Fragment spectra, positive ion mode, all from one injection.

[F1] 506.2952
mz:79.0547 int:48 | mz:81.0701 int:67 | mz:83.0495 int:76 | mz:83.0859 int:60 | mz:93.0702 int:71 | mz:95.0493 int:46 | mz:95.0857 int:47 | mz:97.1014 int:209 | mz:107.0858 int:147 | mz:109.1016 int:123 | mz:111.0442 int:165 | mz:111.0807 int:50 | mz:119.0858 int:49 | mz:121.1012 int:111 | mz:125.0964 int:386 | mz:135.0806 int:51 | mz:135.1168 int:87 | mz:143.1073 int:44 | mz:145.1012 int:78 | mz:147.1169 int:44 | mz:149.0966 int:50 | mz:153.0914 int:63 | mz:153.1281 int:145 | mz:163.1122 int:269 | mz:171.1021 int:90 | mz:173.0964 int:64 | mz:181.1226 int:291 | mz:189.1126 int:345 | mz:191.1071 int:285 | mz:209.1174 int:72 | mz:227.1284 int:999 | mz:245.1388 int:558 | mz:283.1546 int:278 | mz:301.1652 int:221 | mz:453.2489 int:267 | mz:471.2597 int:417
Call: Ion formula probably C24H44NO10+. Confidence 0.88. Observed at 263 s.
Fragment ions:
79.0547 = C6H7+
81.0701 = C6H9+
83.0495 = C5H7O+
83.0859 = C6H11+
93.0702 = C7H9+
95.0493 = C6H7O+
95.0857 = C7H11+
97.1014 = C7H13+
107.0858 = C8H11+
109.1016 = C8H13+
111.0442 = C6H7O2+
111.0807 = C7H11O+
119.0858 = C9H11+
135.1168 = C10H15+
143.1073 = C8H15O2+
145.1012 = C11H13+
147.1169 = C11H15+
149.0966 = C10H13O+
153.0914 = C9H13O2+
153.1281 = C10H17O+
163.1122 = C11H15O+
171.1021 = C9H15O3+
173.0964 = C12H13O+
181.1226 = C11H17O2+
189.1126 = C9H17O4+
191.1071 = C12H15O2+
209.1174 = C12H17O3+
227.1284 = C12H19O4+
245.1388 = C12H21O5+
283.1546 = C15H23O5+
301.1652 = C15H25O6+
453.2489 = C24H37O8+ (2 H2O + NH3 lost)
471.2597 = C24H39O9+ (H2O + NH3 lost)

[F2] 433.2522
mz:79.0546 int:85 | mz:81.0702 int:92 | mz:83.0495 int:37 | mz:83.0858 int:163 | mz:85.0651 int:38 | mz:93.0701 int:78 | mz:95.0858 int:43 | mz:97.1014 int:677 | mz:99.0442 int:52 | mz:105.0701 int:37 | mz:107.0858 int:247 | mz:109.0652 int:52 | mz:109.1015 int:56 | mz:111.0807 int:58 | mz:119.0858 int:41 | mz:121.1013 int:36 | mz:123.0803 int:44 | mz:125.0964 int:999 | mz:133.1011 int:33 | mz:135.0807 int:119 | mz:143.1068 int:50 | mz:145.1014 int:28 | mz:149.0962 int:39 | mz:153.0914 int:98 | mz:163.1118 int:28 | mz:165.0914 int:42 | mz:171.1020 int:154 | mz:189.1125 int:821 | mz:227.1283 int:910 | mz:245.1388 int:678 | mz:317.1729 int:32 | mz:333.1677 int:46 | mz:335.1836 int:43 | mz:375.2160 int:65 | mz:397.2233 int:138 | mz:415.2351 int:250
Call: Likely magnesium adduct ion: MgC18H39N3O5S+. Confidence 0.54. Observed at 256 s.

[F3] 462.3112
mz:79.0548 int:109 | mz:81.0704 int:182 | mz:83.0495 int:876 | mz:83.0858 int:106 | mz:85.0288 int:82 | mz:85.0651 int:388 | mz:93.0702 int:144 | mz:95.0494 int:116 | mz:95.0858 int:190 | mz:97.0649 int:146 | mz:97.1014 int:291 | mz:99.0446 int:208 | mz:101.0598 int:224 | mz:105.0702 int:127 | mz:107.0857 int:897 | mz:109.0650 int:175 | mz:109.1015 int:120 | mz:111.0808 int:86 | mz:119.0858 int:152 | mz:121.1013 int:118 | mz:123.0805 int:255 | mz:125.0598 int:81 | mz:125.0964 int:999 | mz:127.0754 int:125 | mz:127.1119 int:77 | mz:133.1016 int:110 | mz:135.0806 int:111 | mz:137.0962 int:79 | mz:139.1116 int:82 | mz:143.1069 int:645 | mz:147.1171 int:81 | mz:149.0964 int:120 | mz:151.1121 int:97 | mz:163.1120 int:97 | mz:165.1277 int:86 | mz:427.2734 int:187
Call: Neutral losses: H2O + NH3 to 427.2734. Small ions: 147.1171 C11H15+, 119.0858 C9H11+, 109.1015 C8H13+, 107.0857 C8H11+, 105.0702 C8H9+, 99.0446 C5H7O2+, 97.1014 C7H13+, 95.0858 C7H11+, 93.0702 C7H9+, 85.0651 C5H9O+, 85.0288 C4H5O2+, 83.0858 C6H11+, 83.0495 C5H7O+, 81.0704 C6H9+, 79.0548 C6H7+. Observed at 262 s.

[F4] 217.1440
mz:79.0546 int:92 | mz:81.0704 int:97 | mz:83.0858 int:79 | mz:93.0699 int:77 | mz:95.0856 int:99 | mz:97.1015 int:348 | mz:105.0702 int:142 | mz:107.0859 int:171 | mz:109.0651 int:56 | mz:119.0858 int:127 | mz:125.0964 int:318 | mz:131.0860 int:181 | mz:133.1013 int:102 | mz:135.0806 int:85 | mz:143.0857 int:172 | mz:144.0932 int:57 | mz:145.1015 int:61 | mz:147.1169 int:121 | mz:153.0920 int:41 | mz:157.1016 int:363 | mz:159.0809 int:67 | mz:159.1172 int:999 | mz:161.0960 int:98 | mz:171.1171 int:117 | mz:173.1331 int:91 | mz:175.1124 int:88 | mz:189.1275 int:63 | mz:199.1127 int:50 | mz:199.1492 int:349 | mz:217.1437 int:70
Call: Likely formula C11H20O4 ([M+H]+, ion C11H21O4+). Observed at 259 s.

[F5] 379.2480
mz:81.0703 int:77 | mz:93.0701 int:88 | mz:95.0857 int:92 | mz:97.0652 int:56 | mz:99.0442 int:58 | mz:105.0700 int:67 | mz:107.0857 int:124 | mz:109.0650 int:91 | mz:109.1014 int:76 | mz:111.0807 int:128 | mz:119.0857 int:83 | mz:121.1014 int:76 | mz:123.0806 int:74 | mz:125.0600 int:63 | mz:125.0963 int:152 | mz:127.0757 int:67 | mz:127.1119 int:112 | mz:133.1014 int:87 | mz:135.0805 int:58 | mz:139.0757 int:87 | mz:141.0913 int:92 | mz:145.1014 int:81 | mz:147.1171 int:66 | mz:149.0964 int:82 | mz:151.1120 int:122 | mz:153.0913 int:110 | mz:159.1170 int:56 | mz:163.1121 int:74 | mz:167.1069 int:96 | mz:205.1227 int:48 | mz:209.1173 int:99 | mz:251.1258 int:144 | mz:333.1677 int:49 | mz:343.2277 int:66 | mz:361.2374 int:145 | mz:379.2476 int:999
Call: Likely formula C22H34O5 ([M+H]+, ion C22H35O5+). Confidence 0.80. Observed at 261 s.
Fragment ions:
81.0703 = C6H9+
93.0701 = C7H9+
95.0857 = C7H11+
97.0652 = C6H9O+
99.0442 = C5H7O2+
105.0700 = C8H9+
107.0857 = C8H11+
109.0650 = C7H9O+
109.1014 = C8H13+
111.0807 = C7H11O+
119.0857 = C9H11+
125.0600 = C7H9O2+
127.0757 = C7H11O2+
127.1119 = C8H15O+
139.0757 = C8H11O2+
141.0913 = C8H13O2+
145.1014 = C11H13+
147.1171 = C11H15+
149.0964 = C10H13O+
151.1120 = C10H15O+
153.0913 = C9H13O2+
159.1170 = C12H15+
163.1121 = C11H15O+
167.1069 = C10H15O2+
205.1227 = C13H17O2+
209.1173 = C12H17O3+
343.2277 = C22H31O3+ (2 H2O lost)
361.2374 = C22H33O4+ (H2O lost)
379.2476 = C22H35O5+ (precursor)

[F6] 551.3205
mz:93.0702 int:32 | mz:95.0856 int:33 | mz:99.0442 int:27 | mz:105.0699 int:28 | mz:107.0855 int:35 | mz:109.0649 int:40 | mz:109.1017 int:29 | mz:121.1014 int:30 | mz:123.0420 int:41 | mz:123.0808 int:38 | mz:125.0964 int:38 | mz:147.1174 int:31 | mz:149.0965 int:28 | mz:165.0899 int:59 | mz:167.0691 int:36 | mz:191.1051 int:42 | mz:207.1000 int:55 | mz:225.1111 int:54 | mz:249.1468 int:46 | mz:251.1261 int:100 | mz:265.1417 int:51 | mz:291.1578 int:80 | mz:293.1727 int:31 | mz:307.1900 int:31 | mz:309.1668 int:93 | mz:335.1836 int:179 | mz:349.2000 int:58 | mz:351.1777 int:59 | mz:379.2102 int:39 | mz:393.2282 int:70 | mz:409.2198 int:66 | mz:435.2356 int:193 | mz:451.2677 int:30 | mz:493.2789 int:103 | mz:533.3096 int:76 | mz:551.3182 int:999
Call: Likely formula C28H48O9 ([M+Na]+, ion C28H48NaO9+). This scan alone may not settle the call. Confidence 0.87. Observed at 255 s.
Fragment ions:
93.0702 = C7H9+
95.0856 = C7H11+
99.0442 = C5H7O2+
105.0699 = C8H9+
107.0855 = C8H11+
109.0649 = C7H9O+
109.1017 = C8H13+
123.0420 = C5H8NaO2+
147.1174 = C11H15+
149.0965 = C10H13O+
165.0899 = C8H14NaO2+
167.0691 = C7H12NaO3+
191.1051 = C10H16NaO2+
207.1000 = C10H16NaO3+
225.1111 = C10H18NaO4+
249.1468 = C13H22NaO3+
251.1261 = C12H20NaO4+
265.1417 = C13H22NaO4+
291.1578 = C15H24NaO4+
293.1727 = C15H26NaO4+
309.1668 = C15H26NaO5+
335.1836 = C17H28NaO5+
351.1777 = C17H28NaO6+
393.2282 = C22H33O6+
409.2198 = C20H34NaO7+
435.2356 = C22H36NaO7+
533.3096 = C28H46NaO8+ (H2O lost)
551.3182 = C28H48NaO9+ (precursor)

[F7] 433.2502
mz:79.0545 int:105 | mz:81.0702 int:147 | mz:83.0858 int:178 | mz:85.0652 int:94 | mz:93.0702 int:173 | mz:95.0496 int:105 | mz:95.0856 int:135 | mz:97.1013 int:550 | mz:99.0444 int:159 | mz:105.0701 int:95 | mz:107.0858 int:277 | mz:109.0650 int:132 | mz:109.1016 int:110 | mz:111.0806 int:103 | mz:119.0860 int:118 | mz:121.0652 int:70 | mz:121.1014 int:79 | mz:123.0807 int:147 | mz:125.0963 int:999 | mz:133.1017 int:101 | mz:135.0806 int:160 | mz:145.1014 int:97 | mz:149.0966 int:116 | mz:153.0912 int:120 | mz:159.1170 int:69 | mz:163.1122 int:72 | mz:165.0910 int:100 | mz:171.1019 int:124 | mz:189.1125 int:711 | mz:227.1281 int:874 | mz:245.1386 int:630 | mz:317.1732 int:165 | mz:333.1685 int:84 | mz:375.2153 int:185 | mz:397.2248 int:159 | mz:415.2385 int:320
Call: Neutral losses: H2O to 415.2385. Small ions: 159.1170 C12H15+, 149.0966 C10H13O+, 145.1014 C11H13+, 121.0652 C8H9O+, 119.0860 C9H11+, 109.1016 C8H13+, 107.0858 C8H11+, 105.0701 C8H9+, 99.0444 C5H7O2+, 97.1013 C7H13+, 95.0856 C7H11+, 95.0496 C6H7O+, 93.0702 C7H9+, 85.0652 C5H9O+, 83.0858 C6H11+, 81.0702 C6H9+, 79.0545 C6H7+. Observed at 258 s.

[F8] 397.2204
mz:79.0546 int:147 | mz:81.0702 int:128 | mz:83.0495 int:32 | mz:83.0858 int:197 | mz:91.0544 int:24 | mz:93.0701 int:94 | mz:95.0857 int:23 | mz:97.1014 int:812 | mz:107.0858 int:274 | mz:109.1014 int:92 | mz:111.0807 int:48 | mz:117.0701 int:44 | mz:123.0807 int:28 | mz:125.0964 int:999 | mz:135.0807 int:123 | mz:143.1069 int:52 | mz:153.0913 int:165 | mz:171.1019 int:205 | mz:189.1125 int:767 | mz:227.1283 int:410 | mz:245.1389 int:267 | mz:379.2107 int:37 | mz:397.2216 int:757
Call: Ion formula probably C21H33O7+. This ion alone may not settle the call. Confidence 0.61. Observed at 260 s.
Fragment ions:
79.0546 = C6H7+
81.0702 = C6H9+
83.0858 = C6H11+
93.0701 = C7H9+
97.1014 = C7H13+
107.0858 = C8H11+
109.1014 = C8H13+
111.0807 = C7H11O+
117.0701 = C9H9+
143.1069 = C8H15O2+
153.0913 = C9H13O2+
171.1019 = C9H15O3+
189.1125 = C9H17O4+
227.1283 = C12H19O4+
245.1389 = C12H21O5+
397.2216 = C21H33O7+ (precursor)

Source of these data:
Organism listed for the study: Homo sapiens
Instrument: Q Exactive
Extract: ethanol
Setting: house
Material: surface swab
Dataset: Homechem LCMS data
Accession: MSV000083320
